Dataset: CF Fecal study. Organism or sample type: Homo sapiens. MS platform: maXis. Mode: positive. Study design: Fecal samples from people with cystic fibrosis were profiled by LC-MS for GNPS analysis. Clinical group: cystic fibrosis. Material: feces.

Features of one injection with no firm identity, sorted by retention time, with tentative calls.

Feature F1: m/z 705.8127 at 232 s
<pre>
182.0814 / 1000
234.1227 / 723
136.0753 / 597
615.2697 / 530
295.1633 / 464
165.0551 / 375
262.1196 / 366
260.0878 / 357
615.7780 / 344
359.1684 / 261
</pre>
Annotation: Unassigned.

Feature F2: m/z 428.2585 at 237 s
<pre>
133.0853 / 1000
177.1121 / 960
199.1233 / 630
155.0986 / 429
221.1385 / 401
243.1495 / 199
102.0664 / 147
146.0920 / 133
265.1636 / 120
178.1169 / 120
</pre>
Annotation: Fragments with one fitting formula: 146.0920 C5H12N3O2+.

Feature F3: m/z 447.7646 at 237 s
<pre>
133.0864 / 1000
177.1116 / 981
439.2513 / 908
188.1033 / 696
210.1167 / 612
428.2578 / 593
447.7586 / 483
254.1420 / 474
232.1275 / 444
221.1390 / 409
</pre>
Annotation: Fragments with one fitting formula: 133.0864 C6H13O3+.

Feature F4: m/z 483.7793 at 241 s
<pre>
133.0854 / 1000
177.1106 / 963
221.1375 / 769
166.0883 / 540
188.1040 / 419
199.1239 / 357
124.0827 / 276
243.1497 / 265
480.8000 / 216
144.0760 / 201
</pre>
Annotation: Fragments with one fitting formula: 144.0760 C5H10N3O2+.

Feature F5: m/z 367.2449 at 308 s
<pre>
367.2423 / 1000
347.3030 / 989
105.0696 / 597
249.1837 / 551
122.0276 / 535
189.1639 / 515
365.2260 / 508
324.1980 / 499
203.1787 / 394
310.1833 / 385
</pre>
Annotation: Fragments with one fitting formula: 105.0696 C8H9+.

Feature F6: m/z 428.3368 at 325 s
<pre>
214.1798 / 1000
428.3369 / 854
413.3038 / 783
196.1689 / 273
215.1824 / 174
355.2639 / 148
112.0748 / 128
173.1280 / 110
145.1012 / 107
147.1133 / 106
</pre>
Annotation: Fragments with one fitting formula: 145.1012 C11H13+.

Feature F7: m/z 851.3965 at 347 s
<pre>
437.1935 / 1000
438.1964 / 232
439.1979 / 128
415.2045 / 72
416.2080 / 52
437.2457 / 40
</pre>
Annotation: Best ion formula, uncertain: C48H60NaO12+. (p = 0.79)

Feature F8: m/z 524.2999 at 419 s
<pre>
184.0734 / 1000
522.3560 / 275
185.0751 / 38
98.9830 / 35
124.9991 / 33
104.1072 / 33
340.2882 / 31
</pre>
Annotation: A weak lead: PC 16:1;O, C24H46NO9P, [M+H]+. (p = 0.65).
Peak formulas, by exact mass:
- 184.0734 C5H15NO4P+

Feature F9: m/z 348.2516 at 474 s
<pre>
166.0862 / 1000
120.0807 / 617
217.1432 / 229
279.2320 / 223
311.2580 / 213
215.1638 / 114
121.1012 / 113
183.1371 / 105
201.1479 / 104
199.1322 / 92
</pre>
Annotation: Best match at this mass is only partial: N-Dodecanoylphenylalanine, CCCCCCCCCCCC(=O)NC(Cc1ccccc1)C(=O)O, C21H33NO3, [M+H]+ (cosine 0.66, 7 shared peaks). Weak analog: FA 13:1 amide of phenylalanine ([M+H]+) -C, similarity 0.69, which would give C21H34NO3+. Formula candidates: C21H34NO3+ 0.37. Fragments with one fitting formula: 121.1012 C9H13+, 120.0807 C8H10N+.

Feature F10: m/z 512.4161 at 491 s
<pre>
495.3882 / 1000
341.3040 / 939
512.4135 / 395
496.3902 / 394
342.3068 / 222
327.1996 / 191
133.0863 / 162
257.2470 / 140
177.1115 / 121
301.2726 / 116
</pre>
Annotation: Mass differences fit NH3 to 495.3882. Fragments with one fitting formula: 133.0863 C6H13O3+.

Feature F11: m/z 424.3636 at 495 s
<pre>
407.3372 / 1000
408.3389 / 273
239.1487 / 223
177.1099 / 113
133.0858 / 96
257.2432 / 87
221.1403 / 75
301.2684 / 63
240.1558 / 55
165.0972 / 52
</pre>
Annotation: Mass differences fit NH3 to 407.3372.

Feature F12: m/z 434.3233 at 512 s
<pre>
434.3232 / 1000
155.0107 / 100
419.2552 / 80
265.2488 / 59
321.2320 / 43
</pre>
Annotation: Ion C24H45NNaO4+, likely [M+Na]+ of C24H45NO4; structure open. Class: Carboxylic acids and derivatives. This ion alone may not settle the call. (p = 0.81).
Peak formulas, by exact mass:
- 265.2488 C16H34NaO+ (C8H11NO3 lost)
- 434.3232 C24H45NNaO4+ precursor

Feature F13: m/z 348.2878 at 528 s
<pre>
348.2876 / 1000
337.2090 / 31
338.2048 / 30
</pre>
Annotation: The ion is C20H39NNaO2+. This ion alone may not settle the call.

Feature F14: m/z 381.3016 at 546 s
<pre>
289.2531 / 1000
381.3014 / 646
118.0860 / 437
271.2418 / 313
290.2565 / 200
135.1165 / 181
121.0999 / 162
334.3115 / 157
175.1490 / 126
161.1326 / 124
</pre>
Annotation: Ion C23H41O4+, likely [M+H]+ of C23H40O4; structure open. This scan alone may not settle the call. (p = 0.73).
Peak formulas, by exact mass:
- 135.1165 C10H15+
- 161.1326 C12H17+
- 271.2418 C20H31+ (C3H10O4 lost)
- 289.2531 C20H33O+ (C3H8O3 lost)
- 381.3014 C23H41O4+ precursor

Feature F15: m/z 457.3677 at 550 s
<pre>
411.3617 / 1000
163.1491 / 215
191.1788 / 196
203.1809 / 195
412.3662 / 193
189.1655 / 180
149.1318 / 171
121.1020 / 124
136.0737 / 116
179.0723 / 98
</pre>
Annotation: Ion C30H49O3+, likely [M+H]+ of C30H48O3; structure open. This scan alone may not settle the call. (p = 0.92).
Ranked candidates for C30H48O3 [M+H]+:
- Ursolic acid, CC1CCC2(C(=O)O)CCC3(C)C(=CCC4C5(C)CCC(O)C(C)(C)C5CCC43C)C2C1C: 0.12
- CC(C)C1CCC2(C(=O)O)CCC3(C)C(CCC4C5(C)CCC(=O)C(C)(C)C5CCC43C)C12: 0.10
- Oleanolic acid, CC1(C)CCC2(C(=O)O)CCC3(C)C(=CCC4C5(C)CCC(O)C(C)(C)C5CCC43C)C2C1: 0.07
- Bacosine, C=C(C)C1CCC2(C)CCC3(C(=O)O)C(CCC4C5(C)CCC(O)C(C)(C)C5CCC43C)C12: 0.04
- 28-oxoallobetulin, CC1(C)CCC23CCC4(C)C(CCC5C6(C)CCC(O)C(C)(C)C6CCC54C)C2C1OC3=O: 0.03
- something else: 0.64
Peak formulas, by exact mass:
- 149.1318 C11H17+
- 191.1788 C14H23+
- 411.3617 C29H47O+ (CH2O2 lost)
